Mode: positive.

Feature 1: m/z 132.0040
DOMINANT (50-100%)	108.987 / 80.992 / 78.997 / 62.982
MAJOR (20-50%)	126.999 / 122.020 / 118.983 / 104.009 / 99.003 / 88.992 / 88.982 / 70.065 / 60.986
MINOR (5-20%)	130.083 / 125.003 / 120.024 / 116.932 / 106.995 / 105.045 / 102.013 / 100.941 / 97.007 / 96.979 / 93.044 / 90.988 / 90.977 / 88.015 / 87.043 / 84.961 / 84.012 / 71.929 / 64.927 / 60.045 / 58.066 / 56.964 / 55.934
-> Likely metal adduct ion. This scan alone may not settle the call. tR 3.4 min.

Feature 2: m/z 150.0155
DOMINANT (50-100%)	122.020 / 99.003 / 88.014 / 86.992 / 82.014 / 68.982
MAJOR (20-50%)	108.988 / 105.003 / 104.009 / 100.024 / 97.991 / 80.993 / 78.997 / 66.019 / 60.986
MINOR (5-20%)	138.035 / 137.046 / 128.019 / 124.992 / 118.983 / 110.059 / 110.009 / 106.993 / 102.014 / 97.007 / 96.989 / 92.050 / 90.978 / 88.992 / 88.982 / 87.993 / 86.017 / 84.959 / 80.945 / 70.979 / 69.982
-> Losses from the precursor: CO to 122.020, CH2O2 to 104.009. tR 3.5 min.

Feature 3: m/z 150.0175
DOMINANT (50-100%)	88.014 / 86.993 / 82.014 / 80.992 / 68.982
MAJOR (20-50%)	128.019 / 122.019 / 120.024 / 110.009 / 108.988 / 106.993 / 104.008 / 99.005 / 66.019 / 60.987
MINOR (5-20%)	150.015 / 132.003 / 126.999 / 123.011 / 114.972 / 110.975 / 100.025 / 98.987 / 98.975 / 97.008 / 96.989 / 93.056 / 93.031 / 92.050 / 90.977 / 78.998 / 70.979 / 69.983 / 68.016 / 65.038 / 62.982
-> No confident match or formula. tR 3.6 min.

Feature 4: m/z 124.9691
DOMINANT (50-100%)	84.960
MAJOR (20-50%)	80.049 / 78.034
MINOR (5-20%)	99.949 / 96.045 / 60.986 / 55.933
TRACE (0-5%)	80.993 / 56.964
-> Unknown. tR 3.3 min.

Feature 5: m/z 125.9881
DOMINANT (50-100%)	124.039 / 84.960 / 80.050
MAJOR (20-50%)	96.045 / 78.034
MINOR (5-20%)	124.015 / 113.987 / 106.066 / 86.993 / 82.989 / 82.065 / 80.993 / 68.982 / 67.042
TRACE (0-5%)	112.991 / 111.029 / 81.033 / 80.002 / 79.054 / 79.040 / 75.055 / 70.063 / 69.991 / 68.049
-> No confident match or formula. tR 3.3 min.

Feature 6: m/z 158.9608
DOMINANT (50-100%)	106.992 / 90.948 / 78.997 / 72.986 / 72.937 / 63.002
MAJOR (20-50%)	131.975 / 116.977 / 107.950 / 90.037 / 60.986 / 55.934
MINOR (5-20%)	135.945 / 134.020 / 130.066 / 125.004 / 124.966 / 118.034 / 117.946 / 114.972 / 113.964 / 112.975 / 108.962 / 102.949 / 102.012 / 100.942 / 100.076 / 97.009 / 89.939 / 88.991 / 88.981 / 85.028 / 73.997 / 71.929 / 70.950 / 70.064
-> Likely inorganic or metal-containing ion. tR 3.0 min.

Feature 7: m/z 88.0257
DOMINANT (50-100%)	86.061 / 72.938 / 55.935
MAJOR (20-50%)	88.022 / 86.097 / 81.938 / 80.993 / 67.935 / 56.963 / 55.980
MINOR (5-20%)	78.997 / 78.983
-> Not annotated. tR 3.7 min.

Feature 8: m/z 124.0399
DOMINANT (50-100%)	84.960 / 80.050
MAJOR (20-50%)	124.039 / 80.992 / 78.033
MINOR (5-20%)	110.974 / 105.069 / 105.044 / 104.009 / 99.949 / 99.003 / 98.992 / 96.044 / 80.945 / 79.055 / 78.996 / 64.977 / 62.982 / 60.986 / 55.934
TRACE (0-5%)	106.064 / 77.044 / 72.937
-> Likely formula C6H5NO2 ([M+H]+, ion C6H6NO2+). Some main peaks are unassigned, so the spectrum may be mixed. tR 3.7 min.

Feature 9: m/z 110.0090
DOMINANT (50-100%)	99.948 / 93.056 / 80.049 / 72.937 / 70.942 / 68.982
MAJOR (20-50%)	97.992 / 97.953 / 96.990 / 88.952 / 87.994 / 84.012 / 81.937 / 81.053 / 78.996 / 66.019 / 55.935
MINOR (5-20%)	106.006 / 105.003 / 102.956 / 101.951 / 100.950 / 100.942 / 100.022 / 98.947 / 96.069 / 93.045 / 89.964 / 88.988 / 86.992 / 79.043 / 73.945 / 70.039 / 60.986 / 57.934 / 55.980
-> Losses from the precursor: CO2 to 66.019. tR 3.1 min.

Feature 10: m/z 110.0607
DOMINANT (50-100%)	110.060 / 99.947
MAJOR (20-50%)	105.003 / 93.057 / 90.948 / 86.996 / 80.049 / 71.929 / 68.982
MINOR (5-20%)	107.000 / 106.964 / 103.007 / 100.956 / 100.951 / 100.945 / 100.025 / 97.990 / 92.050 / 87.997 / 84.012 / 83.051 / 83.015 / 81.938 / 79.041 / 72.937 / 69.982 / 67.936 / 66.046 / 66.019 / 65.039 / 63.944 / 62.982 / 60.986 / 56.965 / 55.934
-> The ion is C6H8NO+. This scan alone may not settle the call. Some main peaks are unassigned, so the spectrum may be mixed. tR 3.6 min.

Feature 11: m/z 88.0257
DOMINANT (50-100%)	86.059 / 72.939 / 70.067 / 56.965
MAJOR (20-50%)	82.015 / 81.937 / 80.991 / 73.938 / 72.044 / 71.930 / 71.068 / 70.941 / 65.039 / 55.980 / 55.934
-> Unassigned. tR 2.8 min.

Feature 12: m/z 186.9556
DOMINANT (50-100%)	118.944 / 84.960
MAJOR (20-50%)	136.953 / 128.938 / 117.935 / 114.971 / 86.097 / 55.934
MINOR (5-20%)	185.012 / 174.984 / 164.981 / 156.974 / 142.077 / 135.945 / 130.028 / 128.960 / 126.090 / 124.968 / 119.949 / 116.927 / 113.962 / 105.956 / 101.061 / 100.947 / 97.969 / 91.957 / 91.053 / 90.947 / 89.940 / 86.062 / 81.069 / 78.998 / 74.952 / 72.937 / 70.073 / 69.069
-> Likely inorganic or metal-containing ion. tR 3.1 min.

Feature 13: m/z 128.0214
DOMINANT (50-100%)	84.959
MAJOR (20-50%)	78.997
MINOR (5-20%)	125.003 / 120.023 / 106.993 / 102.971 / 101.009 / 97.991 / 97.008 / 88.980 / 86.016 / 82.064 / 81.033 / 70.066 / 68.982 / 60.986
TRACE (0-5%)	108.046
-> Unassigned. tR 2.8 min.

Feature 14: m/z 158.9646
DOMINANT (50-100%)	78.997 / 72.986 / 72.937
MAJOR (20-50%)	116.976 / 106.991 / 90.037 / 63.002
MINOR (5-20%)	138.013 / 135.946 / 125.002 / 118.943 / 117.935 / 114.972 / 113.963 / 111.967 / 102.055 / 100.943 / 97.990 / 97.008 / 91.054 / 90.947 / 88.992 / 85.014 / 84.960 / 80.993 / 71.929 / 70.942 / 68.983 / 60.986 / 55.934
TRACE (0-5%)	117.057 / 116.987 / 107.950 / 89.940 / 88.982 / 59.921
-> Likely inorganic or metal-containing ion. tR 3.2 min.

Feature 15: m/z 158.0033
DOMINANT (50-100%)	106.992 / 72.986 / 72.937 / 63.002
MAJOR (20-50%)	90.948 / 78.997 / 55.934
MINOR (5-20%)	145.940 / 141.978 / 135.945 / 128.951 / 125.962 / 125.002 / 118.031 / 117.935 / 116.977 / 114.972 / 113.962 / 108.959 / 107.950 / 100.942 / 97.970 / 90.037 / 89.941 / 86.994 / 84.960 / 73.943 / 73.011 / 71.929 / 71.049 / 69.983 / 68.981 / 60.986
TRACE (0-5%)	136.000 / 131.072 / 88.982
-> Likely inorganic or metal-containing ion. tR 3.3 min.

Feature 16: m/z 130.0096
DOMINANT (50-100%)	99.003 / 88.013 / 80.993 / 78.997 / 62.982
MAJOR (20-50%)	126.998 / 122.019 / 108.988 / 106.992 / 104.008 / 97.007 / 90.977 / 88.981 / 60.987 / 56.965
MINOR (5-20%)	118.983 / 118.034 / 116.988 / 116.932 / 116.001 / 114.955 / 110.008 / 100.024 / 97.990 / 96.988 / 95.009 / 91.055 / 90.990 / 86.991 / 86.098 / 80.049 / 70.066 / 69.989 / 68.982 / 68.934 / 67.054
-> Not annotated. tR 3.2 min.

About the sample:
Acquired on: maXis
Preparation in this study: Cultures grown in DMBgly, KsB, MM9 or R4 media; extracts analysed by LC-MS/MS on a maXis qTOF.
Run type: medium control
Medium: MM9
Dataset: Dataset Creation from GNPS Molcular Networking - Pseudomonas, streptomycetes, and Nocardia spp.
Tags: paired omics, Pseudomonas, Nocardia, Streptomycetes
